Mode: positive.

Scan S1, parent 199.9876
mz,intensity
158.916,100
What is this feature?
Likely inorganic or metal-containing ion. A better scan would help confirm this. tR 8.1 min. CE 35.

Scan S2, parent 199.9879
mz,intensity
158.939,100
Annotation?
Likely inorganic or metal-containing ion. A better scan would help confirm this. tR 8.2 min. CE 35.

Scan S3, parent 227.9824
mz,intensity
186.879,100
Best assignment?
Likely inorganic or metal-containing ion. tR 8.2 min. CE 35.

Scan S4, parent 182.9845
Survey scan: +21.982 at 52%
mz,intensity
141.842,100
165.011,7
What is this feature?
Likely inorganic or metal-containing ion. tR 8.5 min. CE 35.

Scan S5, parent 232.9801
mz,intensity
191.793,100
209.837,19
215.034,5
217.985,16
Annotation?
Likely inorganic or metal-containing ion. A better scan would help confirm this. tR 8.6 min. CE 35.

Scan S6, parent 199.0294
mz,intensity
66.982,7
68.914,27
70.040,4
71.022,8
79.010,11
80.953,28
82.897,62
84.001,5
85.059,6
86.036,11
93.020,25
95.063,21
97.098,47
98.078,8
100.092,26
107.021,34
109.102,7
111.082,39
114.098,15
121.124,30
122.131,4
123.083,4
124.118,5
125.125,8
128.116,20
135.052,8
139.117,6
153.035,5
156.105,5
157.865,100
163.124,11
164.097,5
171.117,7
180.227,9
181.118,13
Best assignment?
Formula: undetermined. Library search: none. tR 8.6 min. CE 35.

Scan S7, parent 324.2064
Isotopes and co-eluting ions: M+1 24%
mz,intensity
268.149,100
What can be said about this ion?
Ion formula probably C20H26N3O+. A better scan would help confirm this. Some main peaks are unassigned, so the spectrum may be mixed. tR 8.7 min. CE 35.

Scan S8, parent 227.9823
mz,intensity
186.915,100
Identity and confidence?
Likely inorganic or metal-containing ion. A better scan would help confirm this. tR 8.7 min. CE 35.

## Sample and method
Listed for the study as a whole: Petroselinum crispum, blank sample
Acquired on: LTQ-FT (Thermo Fisher Scientific)
Sample metadata: organism: Petroselinum crispum; cultivar: Paramount; treatment: cultivation shelf grown, 15N labeled
Data set: LC-MS analysis of parsley
